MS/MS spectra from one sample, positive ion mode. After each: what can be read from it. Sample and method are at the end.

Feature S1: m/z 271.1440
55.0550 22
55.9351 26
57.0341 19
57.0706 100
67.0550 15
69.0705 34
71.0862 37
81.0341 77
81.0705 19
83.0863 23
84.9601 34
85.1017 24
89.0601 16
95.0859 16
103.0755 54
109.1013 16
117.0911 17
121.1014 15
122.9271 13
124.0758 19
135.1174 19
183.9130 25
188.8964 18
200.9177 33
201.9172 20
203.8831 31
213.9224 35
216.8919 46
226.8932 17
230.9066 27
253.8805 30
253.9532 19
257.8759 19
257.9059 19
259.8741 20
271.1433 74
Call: Best ion formula, uncertain: C16H19N2O2+. The call may need more than this one scan. Estimated probability 0.74. The spectrum may be mixed. It comes off at 4.3 min. CE 40.
Peak formulas, by exact mass: 55.0550 C4H7+; 57.0341 C3H5O+; 57.0706 C4H9+; 67.0550 C5H7+; 69.0705 C5H9+; 71.0862 C5H11+; 81.0341 C5H5O+; 81.0705 C6H9+; 83.0863 C6H11+; 85.1017 C6H13+; 95.0859 C7H11+; 103.0755 C5H11O2+; 109.1013 C8H13+; 117.0911 C6H13O2+; 121.1014 C9H13+; 124.0758 C7H10NO+; 135.1174 C10H15+; 271.1433 C16H19N2O2+ precursor

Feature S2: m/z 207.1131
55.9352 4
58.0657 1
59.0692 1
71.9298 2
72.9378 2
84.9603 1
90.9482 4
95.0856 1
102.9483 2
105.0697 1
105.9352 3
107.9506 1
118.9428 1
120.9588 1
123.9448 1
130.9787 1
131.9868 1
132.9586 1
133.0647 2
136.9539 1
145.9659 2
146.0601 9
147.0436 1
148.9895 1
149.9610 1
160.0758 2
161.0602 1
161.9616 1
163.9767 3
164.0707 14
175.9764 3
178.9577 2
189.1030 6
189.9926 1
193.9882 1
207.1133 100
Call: Ion C11H15N2O2+, likely [M+H]+ of C11H14N2O2; structure open. Estimated probability 0.86. It comes off at 4.4 min. CE 40.
Peak formulas, by exact mass: 58.0657 C3H8N+; 95.0856 C7H11+; 105.0697 C8H9+; 133.0647 C9H9O+ loss of C2H6N2O; 146.0601 C9H8NO+ loss of C2H7NO; 147.0436 C9H7O2+ loss of C2H8N2; 160.0758 C10H10NO+ loss of CH5NO; 161.0602 C10H9O2+ loss of CH6N2; 164.0707 C9H10NO2+ loss of C2H5N; 189.1030 C11H13N2O+ loss of H2O; 207.1133 C11H15N2O2+ precursor

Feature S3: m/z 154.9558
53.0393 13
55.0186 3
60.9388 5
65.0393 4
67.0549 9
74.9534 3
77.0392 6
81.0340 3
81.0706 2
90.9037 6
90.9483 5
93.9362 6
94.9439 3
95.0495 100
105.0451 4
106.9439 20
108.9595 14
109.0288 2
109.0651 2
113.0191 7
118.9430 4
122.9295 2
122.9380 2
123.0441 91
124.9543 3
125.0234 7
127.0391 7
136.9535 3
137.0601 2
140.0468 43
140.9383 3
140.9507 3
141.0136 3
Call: No confident formula. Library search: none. The spectrum may be mixed. It comes off at 4.4 min. CE 40.

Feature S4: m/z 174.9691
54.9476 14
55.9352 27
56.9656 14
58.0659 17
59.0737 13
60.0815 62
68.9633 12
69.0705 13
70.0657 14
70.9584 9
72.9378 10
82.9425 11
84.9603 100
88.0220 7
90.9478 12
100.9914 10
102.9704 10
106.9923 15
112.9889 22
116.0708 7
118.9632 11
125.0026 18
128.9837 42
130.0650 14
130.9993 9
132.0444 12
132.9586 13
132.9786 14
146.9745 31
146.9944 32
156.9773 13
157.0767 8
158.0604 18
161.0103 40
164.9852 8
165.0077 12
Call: Losses from the precursor: CO to 146.9745. No confident formula. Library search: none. The spectrum may be mixed. It comes off at 4.4 min. CE 40.

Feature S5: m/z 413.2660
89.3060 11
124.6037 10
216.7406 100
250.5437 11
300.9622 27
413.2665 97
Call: Best ion formula, uncertain: C24H38NaO4+. A better scan would help confirm this. Much of the strong signal is not assigned to this ion. It comes off at 4.5 min. CE 40.

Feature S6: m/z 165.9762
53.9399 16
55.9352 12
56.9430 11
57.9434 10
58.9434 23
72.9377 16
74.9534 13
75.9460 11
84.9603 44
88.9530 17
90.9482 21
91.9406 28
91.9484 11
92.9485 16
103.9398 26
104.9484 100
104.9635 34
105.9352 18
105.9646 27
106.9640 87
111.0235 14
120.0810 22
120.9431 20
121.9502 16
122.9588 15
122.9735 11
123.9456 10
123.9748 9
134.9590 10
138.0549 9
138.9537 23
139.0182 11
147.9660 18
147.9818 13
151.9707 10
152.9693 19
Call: Reads as inorganic or metal-containing ion. Estimated probability 0.80. The spectrum may be mixed. It comes off at 4.5 min. CE 40.

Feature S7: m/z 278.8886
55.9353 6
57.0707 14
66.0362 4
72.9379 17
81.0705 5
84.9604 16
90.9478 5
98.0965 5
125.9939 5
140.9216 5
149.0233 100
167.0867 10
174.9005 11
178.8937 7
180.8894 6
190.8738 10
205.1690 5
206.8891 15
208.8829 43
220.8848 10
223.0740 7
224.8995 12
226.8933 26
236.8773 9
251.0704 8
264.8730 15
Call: Reads as inorganic or metal-containing ion. Estimated probability 0.80. The spectrum may be mixed. It comes off at 4.5 min. CE 40.

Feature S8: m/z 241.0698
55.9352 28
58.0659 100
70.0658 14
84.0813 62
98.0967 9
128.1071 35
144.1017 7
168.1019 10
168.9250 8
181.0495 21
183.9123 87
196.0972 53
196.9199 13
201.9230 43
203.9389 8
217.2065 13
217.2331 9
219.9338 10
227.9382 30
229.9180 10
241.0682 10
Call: Fragments with one fitting formula: 70.0658 C4H8N+, 58.0659 C3H8N+. No confident formula. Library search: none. The spectrum may be mixed. It comes off at 4.5 min. CE 40.

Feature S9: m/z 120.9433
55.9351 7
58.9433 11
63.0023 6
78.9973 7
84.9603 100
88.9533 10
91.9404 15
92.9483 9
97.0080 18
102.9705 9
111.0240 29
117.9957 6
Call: Reads as inorganic or metal-containing ion. Estimated probability 0.80. The spectrum may be mixed. It comes off at 4.5 min. CE 40.

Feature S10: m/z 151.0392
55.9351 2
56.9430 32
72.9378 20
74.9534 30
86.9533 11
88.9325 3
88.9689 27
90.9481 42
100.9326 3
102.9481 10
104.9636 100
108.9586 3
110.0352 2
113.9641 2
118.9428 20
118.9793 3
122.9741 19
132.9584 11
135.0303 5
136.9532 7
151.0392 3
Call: Reads as inorganic or metal-containing ion. Estimated probability 0.80. The spectrum may be mixed. It comes off at 4.5 min. CE 40.

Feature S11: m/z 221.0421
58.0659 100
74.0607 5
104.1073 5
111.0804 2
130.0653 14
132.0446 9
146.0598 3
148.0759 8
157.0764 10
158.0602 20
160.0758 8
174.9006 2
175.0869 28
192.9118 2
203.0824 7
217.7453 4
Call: Composition C9H10NaO5+; not identified further. This ion alone may not settle the call. The spectrum may be mixed. It comes off at 4.6 min. CE 40.

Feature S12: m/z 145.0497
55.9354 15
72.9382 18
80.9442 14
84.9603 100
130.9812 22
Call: Best ion formula, uncertain: C6H9O4+. May be an in-source fragment. Much of the strong signal is not assigned to this ion. It comes off at 4.6 min. CE 40.

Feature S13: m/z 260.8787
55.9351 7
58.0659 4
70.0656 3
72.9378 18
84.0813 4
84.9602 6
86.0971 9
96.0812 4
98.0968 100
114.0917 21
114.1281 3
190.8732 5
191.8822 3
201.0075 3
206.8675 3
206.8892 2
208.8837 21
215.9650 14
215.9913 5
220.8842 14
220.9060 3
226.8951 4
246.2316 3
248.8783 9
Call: No confident formula. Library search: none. The spectrum may be mixed. It comes off at 4.6 min. CE 40.

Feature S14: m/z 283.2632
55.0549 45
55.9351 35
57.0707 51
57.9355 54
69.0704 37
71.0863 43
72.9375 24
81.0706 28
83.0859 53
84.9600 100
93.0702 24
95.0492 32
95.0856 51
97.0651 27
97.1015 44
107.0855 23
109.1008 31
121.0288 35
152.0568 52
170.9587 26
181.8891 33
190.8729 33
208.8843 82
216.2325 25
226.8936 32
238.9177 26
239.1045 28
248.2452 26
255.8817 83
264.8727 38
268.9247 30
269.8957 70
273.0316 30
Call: Best ion formula, uncertain: C18H35O2+. The spectrum may be mixed. It comes off at 4.6 min. CE 40.

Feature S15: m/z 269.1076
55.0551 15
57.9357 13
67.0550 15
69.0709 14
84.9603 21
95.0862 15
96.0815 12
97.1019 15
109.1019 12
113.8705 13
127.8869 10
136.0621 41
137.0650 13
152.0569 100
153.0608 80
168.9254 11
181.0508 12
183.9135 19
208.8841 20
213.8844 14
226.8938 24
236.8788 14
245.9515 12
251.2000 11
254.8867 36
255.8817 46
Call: Composition C10H14N5O4+; not identified further. The selected precursor is its M+1 isotope peak. The spectrum may be mixed. It comes off at 4.6 min. CE 40.

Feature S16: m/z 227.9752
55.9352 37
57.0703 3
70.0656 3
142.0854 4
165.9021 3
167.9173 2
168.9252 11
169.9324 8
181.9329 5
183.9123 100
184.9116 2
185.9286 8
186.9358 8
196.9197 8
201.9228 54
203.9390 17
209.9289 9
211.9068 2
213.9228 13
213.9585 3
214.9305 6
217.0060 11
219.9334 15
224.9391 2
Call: Reads as inorganic or metal-containing ion. Estimated probability 0.80. The spectrum may be mixed. It comes off at 4.6 min. CE 40.

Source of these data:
Species: Triticum aestivum
Mass spectrometer: Thermo Q Exactive HF-X Orbitrap
Run details: extract: 80% methanol; method: positive polarity, C18; strain: Zhengmai 7698; material: grain; cultivar: ZM7698; chromatography: Reversed phase; Thermo Hypersil GOLD C18 (100 x 2.1mm, 1.9um)
Dataset: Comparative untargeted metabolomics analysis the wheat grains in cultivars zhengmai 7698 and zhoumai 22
